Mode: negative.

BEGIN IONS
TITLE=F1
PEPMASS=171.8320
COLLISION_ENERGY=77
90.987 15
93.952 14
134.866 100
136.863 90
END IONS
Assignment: Reads as inorganic or metal-containing ion. (p = 0.65). It comes off at 18.8 min.

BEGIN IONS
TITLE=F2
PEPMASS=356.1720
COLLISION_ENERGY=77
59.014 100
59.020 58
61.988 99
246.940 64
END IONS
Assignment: Tentative composition C17H26NO7-. (p = 0.59). It comes off at 18.8 min.
Peak formulas, by exact mass: 59.014: C2H3O2-

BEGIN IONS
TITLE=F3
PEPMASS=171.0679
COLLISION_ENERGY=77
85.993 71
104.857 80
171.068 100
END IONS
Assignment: Tentative composition C9H7N4-. This scan alone may not settle the call. The spectrum may be mixed. It comes off at 18.8 min.

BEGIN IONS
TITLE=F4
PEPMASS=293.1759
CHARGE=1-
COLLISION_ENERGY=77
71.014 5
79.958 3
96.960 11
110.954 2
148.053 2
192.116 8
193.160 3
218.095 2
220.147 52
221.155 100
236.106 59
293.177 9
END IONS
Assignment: Likely CC(C)(C)C1=CC(O)(CCC(=O)O)C=C(C(C)(C)C)C1=O or a close isomer (C17H26O4, [M-H]-). Likely class: Prenol lipids. (p = 0.81). It comes off at 18.8 min.
Ranked candidates for C17H26O4 [M-H]-: 0.44 CC(C)(C)C1=CC(O)(CCC(=O)O)C=C(C(C)(C)C)C1=O; 0.56 other
Peak formulas, by exact mass: 71.014: C3H3O2-; 220.147: C14H20O2-•; 221.155: C14H21O2- (C3H4O2 lost); 236.106: C13H16O4-•; 293.177: C17H25O4- precursor

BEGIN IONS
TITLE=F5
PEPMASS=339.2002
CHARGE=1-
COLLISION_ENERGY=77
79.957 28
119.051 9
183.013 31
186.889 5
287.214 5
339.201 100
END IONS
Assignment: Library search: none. Formula candidates: C19H31O3S- (score 0.77, explains 75%). The first would be C19H32O3S as [M-H]-. If C19H31O3S-: fragments: 183.013 C8H7O3S-, 119.051 C8H7O-. It comes off at 18.8 min.

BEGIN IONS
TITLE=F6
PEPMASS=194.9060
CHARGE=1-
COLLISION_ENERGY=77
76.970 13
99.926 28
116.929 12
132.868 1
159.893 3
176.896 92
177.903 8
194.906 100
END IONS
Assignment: Reads as inorganic or metal-containing ion. (p = 0.80). It comes off at 18.8 min.

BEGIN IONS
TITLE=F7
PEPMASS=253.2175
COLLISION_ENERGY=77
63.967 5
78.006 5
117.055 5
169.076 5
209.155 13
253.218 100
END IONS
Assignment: The ion is C16H29O2-. May be an in-source fragment. It comes off at 18.8 min.

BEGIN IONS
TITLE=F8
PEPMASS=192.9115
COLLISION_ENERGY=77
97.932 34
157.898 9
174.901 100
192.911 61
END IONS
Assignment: Reads as inorganic or metal-containing ion. This scan alone may not settle the call. (p = 0.78). It comes off at 18.9 min.

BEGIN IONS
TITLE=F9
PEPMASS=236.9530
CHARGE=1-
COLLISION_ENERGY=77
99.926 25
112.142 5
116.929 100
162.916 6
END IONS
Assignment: Reads as metal adduct ion. (p = 0.53). It comes off at 18.9 min.

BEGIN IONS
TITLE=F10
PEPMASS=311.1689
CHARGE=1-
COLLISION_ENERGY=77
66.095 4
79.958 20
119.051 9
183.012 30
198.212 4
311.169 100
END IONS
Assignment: Likely C11-LAS, CCCCCCC(CCCC)c1ccc(S(=O)(=O)O)cc1 or a close isomer (C17H28O3S, [M-H]-). Likely class: Benzene and substituted derivatives. (p = 0.82). It comes off at 18.9 min.
Ranked candidates for C17H28O3S [M-H]-: 0.18 4-undecan-3-ylbenzenesulfonic acid, CCCCCCCCC(CC)c1ccc(S(=O)(=O)O)cc1; 0.10 4-undecan-6-ylbenzenesulfonic acid, CCCCCC(CCCCC)c1ccc(S(=O)(=O)O)cc1; 0.07 C11-LAS, CCCCCCC(CCCC)c1ccc(S(=O)(=O)O)cc1; 0.04 4-undecan-2-ylbenzenesulfonic acid, CCCCCCCCCC(C)c1ccc(S(=O)(=O)O)cc1; 0.61 other
Peak formulas, by exact mass: 119.051: C8H7O-; 183.012: C8H7O3S-; 311.169: C17H27O3S- precursor

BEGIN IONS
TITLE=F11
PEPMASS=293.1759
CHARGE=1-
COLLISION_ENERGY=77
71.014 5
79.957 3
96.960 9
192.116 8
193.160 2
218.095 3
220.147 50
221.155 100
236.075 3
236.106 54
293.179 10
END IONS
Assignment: Likely CC(C)(C)C1=CC(O)(CCC(=O)O)C=C(C(C)(C)C)C1=O or a close isomer (C17H26O4, [M-H]-). Likely class: Prenol lipids. (p = 0.81). It comes off at 18.9 min.
Ranked candidates for C17H26O4 [M-H]-: 0.43 CC(C)(C)C1=CC(O)(CCC(=O)O)C=C(C(C)(C)C)C1=O; 0.57 other
Peak formulas, by exact mass: 71.014: C3H3O2-; 220.147: C14H20O2-•; 221.155: C14H21O2- (C3H4O2 lost); 236.106: C13H16O4-•; 293.179: C17H25O4- precursor

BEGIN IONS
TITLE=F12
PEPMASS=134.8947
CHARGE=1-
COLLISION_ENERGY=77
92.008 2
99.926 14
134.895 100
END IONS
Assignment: Reads as inorganic or metal-containing ion. This scan alone may not settle the call. (p = 0.78). It comes off at 18.9 min.

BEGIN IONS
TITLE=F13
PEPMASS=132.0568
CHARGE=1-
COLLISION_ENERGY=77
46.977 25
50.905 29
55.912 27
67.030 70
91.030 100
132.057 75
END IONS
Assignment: C7H6N3-; most likely C7H7N3 as [M-H]-. No structure assigned. (p = 0.89). It comes off at 18.9 min.
Ranked candidates for C7H7N3 [M-H]-: 0.06 3-(cyanomethyl)pentanedinitrile, N#CCC(CC#N)CC#N; 0.04 imidazo[1,2-a]pyridin-5-amine, Nc1cccc2nccn12; 0.03 1-(1H-pyrrol-2-yl)imidazole, c1c[nH]c(-n2ccnc2)c1; 0.87 other
Peak formulas, by exact mass: 67.030: C3H3N2- (C4H3N lost); 91.030: C5H3N2- (C2H3N lost); 132.057: C7H6N3- precursor

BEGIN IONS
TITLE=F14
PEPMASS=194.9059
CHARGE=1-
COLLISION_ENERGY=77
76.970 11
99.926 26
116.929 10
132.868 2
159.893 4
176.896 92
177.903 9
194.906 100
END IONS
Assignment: Reads as inorganic or metal-containing ion. (p = 0.80). It comes off at 18.9 min.

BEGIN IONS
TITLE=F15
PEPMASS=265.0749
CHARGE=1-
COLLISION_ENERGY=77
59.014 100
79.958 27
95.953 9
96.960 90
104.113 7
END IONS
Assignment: Tentative composition C10H17O6S-. This scan alone may not settle the call. (p = 0.87). It comes off at 18.9 min.
Peak formulas, by exact mass: 59.014: C2H3O2-; 96.960: HO4S-

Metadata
Source: Escherichia coli
Mass spectrometer: Thermo Orbitrap Exploris 240
Material: bacterial cell pellet
Dose: 4x MIC
Time: 2 h
Strain: clinical isolate
Project: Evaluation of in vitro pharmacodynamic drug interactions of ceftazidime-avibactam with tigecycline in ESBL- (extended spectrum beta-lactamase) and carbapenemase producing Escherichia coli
